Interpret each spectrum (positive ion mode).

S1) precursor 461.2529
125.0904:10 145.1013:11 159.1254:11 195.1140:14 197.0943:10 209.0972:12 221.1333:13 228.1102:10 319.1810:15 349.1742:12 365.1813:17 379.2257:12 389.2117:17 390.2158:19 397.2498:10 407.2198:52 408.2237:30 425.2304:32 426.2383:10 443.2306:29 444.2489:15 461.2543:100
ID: Best ion formula, uncertain: C26H37O7+. RT = 260 s

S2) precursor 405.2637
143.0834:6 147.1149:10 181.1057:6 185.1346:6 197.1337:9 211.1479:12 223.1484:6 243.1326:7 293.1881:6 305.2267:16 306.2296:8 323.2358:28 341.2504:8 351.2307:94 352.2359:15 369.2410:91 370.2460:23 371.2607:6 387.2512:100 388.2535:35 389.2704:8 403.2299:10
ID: Likely formula C24H36O5 ([M+H]+, ion C24H37O5+). (p = 0.95). RT = 255 s.
Peak assignments: m/z 181.1057 C7H17O5+ | m/z 211.1479 C16H19+ | m/z 293.1881 C21H25O+ | m/z 305.2267 C23H29+ | m/z 323.2358 C23H31O+ loss of CH6O4 | m/z 351.2307 C24H31O2+ loss of 3 H2O | m/z 369.2410 C24H33O3+ loss of 2 H2O | m/z 387.2512 C24H35O4+ loss of H2O
Chance of each structure for C24H36O5 [M+H]+: 7beta-hydroxy-3,12-dioxo-5beta-cholan-24-oate, CC(CCC(=O)O)C1CCC2C3C(O)CC4CC(=O)CCC4(C)C3CC(=O)C12C: 0.19 | 3alpha-Hydroxy-1,7-dioxo-5beta-cholan-24-oic Acid, CC(CCC(=O)O)C1CCC2C3C(=O)CC4CC(O)CC(=O)C4(C)C3CCC12C: 0.05 | 6,7-diketolithocholic acid, CC(CCC(=O)O)C1CCC2C3C(=O)C(=O)C4CC(O)CCC4(C)C3CCC12C: 0.05 | 2beta,3beta-Dihydroxy-6-oxo-5alpha-chol-7-en-24-oic acid, CC(CCC(=O)O)C1CCC2C3=CC(=O)C4CC(O)C(O)CC4(C)C3CCC21C: 0.03 | other: 0.68

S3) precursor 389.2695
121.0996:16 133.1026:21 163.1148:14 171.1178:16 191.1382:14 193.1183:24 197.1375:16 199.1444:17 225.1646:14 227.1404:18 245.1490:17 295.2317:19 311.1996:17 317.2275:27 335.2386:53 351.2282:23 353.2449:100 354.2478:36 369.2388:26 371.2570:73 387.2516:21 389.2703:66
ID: Precursor loses H2O to 371.2570. RT = 266 s

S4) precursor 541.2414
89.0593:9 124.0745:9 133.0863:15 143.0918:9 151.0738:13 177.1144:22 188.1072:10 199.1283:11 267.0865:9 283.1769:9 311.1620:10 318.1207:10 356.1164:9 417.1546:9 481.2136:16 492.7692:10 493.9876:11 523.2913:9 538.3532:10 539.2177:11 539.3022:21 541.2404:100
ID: Best ion formula, uncertain: C28H38NaO9+. A better scan would help confirm this. RT = 257 s

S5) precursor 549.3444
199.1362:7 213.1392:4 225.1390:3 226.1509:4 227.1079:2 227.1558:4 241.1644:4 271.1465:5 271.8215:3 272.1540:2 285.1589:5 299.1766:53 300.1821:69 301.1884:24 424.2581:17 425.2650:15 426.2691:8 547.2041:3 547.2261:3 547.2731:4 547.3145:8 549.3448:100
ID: Likely formula C32H44N4O4 ([M+H]+, ion C32H45N4O4+). A better scan would help confirm this. (p = 0.73). RT = 255 s.
Peak assignments: m/z 213.1392 C14H17N2+ | m/z 225.1390 C15H17N2+ | m/z 241.1644 C11H21N4O2+ | m/z 271.1465 C21H19+ | m/z 285.1589 C17H21N2O2+ | m/z 299.1766 C23H23+ | m/z 300.1821 C18H24N2O2+• | m/z 424.2581 C25H34N3O3+ | m/z 425.2650 C27H37O4+ | m/z 549.3448 C32H45N4O4+ precursor

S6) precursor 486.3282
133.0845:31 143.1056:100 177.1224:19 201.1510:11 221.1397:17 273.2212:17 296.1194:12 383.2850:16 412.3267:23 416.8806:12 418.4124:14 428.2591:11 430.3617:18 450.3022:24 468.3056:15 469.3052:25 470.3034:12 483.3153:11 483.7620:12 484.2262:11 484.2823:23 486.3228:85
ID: Best ion formula, uncertain: C22H48NO10+. A better scan would help confirm this. RT = 264 s

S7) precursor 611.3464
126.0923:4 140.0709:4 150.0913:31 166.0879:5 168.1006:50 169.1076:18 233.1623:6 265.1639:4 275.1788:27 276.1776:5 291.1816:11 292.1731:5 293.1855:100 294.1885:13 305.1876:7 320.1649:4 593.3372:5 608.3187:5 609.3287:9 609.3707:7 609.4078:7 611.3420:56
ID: Best ion formula, uncertain: C33H47N4O7+. A better scan would help confirm this. (p = 0.67). RT = 260 s.
Peak assignments: m/z 140.0709 C7H10NO2+ | m/z 150.0913 C9H12NO+ | m/z 168.1006 C9H14NO2+ | m/z 169.1076 C7H13N4O+ | m/z 275.1788 C21H23+ | m/z 291.1816 C15H23N4O2+ | m/z 293.1855 C16H25N2O3+ | m/z 320.1649 C21H22NO2+ | m/z 611.3420 C33H47N4O7+ precursor

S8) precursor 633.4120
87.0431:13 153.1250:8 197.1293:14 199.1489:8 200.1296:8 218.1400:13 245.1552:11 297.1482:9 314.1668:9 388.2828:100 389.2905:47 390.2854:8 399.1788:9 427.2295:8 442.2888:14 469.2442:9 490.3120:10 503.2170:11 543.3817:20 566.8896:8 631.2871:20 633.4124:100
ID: Low-mass fragments fit 87.0431 C4H7O2+. RT = 266 s

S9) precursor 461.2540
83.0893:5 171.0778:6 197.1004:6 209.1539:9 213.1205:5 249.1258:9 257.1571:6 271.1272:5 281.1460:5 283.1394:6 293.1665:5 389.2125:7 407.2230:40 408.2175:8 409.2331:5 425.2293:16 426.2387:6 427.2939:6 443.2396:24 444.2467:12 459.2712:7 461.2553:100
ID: Precursor loses 3 H2O to 407.2230. RT = 259 s

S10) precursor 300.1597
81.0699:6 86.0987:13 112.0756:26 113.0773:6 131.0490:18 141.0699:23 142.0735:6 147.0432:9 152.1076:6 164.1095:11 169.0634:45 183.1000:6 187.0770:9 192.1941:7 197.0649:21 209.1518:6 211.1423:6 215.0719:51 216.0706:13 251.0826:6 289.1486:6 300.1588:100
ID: Likely formula C18H21NO3 ([M+H]+, ion C18H22NO3+). RT = 262 s

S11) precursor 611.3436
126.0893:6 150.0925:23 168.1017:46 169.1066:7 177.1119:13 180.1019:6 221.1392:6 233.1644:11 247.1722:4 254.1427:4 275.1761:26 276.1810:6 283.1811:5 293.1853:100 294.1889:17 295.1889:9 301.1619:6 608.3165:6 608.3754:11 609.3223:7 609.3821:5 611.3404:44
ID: Likely formula C33H46N4O7 ([M+H]+, ion C33H47N4O7+). A better scan would help confirm this. (p = 0.79). RT = 263 s.
Peak assignments: m/z 168.1017 C9H14NO2+ | m/z 180.1019 C10H14NO2+ | m/z 233.1644 C14H21N2O+ | m/z 275.1761 C16H23N2O2+ | m/z 283.1811 C18H23N2O+ | m/z 293.1853 C16H25N2O3+ | m/z 611.3404 C33H47N4O7+ precursor

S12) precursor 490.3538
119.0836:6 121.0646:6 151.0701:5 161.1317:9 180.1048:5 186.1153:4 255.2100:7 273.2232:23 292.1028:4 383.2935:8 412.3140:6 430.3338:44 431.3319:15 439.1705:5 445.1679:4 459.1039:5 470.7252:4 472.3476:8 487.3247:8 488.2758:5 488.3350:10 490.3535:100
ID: Composition C29H48NO5+; not identified further. A better scan would help confirm this. RT = 260 s

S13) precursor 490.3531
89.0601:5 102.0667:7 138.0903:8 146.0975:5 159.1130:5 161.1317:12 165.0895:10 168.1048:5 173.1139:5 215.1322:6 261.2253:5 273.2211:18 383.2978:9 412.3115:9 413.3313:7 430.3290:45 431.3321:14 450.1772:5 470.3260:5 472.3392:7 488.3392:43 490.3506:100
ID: Best ion formula, uncertain: C29H48NO5+. RT = 257 s

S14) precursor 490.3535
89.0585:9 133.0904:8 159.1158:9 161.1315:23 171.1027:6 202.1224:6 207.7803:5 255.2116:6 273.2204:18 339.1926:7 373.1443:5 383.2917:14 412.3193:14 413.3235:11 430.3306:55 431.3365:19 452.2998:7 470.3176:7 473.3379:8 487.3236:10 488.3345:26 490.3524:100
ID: Likely formula C29H47NO5 ([M+H]+, ion C29H48NO5+). (p = 0.75). RT = 259 s.
Peak assignments: m/z 159.1158 C12H15+ | m/z 161.1315 C12H17+ | m/z 171.1027 C12H13N+• | m/z 202.1224 C13H16NO+ | m/z 273.2204 C19H29O+ | m/z 383.2917 C26H39O2+ | m/z 412.3193 C27H42NO2+ loss of C2H6O3 | m/z 413.3235 C24H45O5+ loss of C5H3N | m/z 430.3306 C27H44NO3+ loss of C2H4O2 | m/z 490.3524 C29H48NO5+ precursor
Chance of each structure for C29H47NO5 [M+H]+: CC(=O)OC1CC(CO)CNC12OC1CC3C4CCC5CC(O)CCC5(C)C4CCC3(C)C1C2C (in silico): 0.09 | CC(=O)OC1CCC2(C)C(CCC3C2CCC2(C)C3CC3OC4(NCC(CO)CC4O)C(C)C32)C1 (in silico): 0.04 | other: 0.87

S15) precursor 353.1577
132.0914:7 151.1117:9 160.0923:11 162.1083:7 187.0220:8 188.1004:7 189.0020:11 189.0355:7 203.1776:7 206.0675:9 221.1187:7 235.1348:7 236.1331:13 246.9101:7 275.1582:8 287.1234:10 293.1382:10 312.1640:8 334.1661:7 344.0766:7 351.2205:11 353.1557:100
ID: Best ion formula, uncertain: C16H26NaO7+. A better scan would help confirm this. RT = 262 s

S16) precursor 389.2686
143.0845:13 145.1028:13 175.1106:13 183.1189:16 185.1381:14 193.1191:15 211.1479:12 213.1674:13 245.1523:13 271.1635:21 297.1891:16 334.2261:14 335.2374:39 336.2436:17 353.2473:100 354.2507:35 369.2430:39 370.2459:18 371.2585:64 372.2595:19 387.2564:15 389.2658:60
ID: [M+H-H2O]+ of C24H38O5; a weak lead is 7-Ketodeoxycholic acid, CC(CCC(=O)O)C1CCC2C3C(=O)CC4CC(O)CCC4(C)C3CC(O)C12C or something close to it. Class: Steroids and steroid derivatives. (p = 0.69). RT = 267 s.
Peak assignments: m/z 143.0845 C11H11+ | m/z 175.1106 C12H15O+ | m/z 211.1479 C16H19+ | m/z 245.1523 C16H21O2+ | m/z 334.2261 C24H30O+• | m/z 335.2374 C24H31O+ loss of 3 H2O | m/z 353.2473 C24H33O2+ loss of 2 H2O | m/z 371.2585 C24H35O3+ loss of H2O | m/z 389.2658 C24H37O4+ precursor
Chance of each structure: 7-Ketodeoxycholic acid, CC(CCC(=O)O)C1CCC2C3C(=O)CC4CC(O)CCC4(C)C3CC(O)C12C as [M+H-H2O]+: 0.35 | 3,12-Diketocholanic acid, CC(CCC(=O)O)C1CCC2C3CCC4CC(=O)CCC4(C)C3CC(=O)C12C as [M+H]+: 0.13 | other: 0.52

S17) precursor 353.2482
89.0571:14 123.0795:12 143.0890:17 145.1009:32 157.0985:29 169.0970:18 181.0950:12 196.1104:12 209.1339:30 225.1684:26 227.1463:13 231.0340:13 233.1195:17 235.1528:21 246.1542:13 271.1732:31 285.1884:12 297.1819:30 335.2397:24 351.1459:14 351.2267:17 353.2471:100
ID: Best ion formula, uncertain: C24H33O2+. Some main peaks are unassigned, so the spectrum may be mixed. RT = 267 s

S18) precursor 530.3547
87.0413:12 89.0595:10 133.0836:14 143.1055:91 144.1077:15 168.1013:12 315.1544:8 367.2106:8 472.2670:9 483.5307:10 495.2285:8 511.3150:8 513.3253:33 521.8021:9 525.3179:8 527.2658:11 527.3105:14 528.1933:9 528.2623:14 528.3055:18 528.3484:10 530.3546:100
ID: [M+NH4]+ of C24H48O11; best candidate, uncertain: CCCCCC(=O)OCCOCCOCCOCCOCCOCCOCCOCCOCCO. A better scan would help confirm this. (p = 0.66). RT = 264 s.
Peak assignments: m/z 89.0595 C4H9O2+ | m/z 143.1055 C8H15O2+ | m/z 168.1013 C9H14NO2+ | m/z 513.3253 C24H49O11+ loss of NH3 | m/z 530.3546 C24H52NO11+ precursor
Chance of each structure for C24H48O11 [M+NH4]+: CCCCCC(=O)OCCOCCOCCOCCOCCOCCOCCOCCOCCO: 0.66 | other: 0.34

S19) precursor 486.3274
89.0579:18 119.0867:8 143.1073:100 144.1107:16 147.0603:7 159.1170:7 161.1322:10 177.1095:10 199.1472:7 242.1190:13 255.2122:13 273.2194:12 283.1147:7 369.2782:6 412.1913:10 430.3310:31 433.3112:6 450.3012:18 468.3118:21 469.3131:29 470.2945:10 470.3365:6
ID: Low-mass fragments fit 161.1322 C12H17+, 159.1170 C12H15+. RT = 262 s

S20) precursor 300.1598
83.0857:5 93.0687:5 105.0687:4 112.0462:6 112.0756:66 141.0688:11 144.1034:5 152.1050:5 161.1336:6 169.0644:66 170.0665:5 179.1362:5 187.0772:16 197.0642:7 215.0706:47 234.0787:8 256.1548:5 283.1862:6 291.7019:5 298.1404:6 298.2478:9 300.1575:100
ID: Likely formula C18H21NO3 ([M+H]+, ion C18H22NO3+). (p = 0.82). RT = 263 s.
Peak assignments: m/z 83.0857 C6H11+ | m/z 93.0687 C7H9+ | m/z 105.0687 C8H9+ | m/z 112.0756 C6H10NO+ | m/z 141.0688 C11H9+ | m/z 169.0644 C12H9O+ | m/z 215.0706 C13H11O3+ loss of C5H11N | m/z 300.1575 C18H22NO3+ precursor

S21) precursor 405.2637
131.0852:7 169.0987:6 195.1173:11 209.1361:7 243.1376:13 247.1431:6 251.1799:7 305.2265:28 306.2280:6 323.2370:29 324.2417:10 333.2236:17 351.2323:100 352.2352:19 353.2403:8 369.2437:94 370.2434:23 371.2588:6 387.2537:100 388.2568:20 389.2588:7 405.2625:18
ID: Likely formula C24H36O5 ([M+H]+, ion C24H37O5+). A better scan would help confirm this. (p = 0.78). RT = 255 s.
Peak assignments: m/z 131.0852 C10H11+ | m/z 195.1173 C15H15+ | m/z 243.1376 C16H19O2+ | m/z 305.2265 C23H29+ | m/z 323.2370 C23H31O+ loss of CH6O4 | m/z 351.2323 C24H31O2+ loss of 3 H2O | m/z 387.2537 C24H35O4+ loss of H2O | m/z 405.2625 C24H37O5+ precursor
Chance of each structure for C24H36O5 [M+H]+: 3a-7,12-diketo-cholanic-acid, CC(CCC(=O)O)C1CCC2C3C(=O)CC4CC(O)CCC4(C)C3CC(=O)C12C: 0.17 | 3alpha-Hydroxy-1,7-dioxo-5beta-cholan-24-oic Acid, CC(CCC(=O)O)C1CCC2C3C(=O)CC4CC(O)CC(=O)C4(C)C3CCC12C: 0.03 | other: 0.80

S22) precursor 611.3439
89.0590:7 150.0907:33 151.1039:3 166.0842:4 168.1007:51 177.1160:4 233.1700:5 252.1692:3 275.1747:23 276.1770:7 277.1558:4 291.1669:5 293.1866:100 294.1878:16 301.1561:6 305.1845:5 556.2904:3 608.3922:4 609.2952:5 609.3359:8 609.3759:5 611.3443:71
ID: Likely formula C33H46N4O7 ([M+H]+, ion C33H47N4O7+). A better scan would help confirm this. (p = 0.78). RT = 261 s.
Peak assignments: m/z 150.0907 C9H12NO+ | m/z 168.1007 C9H14NO2+ | m/z 275.1747 C16H23N2O2+ | m/z 293.1866 C16H25N2O3+ | m/z 305.1845 C17H25N2O3+ | m/z 611.3443 C33H47N4O7+ precursor

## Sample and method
Source: Homo sapiens
Acquired on: maXis
Preparation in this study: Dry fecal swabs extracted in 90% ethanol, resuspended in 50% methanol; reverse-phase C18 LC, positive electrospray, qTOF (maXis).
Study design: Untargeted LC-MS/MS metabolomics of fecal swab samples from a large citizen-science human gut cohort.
Material: feces
Extract: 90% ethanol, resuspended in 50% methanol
Dataset: AmericanGut3K dataset
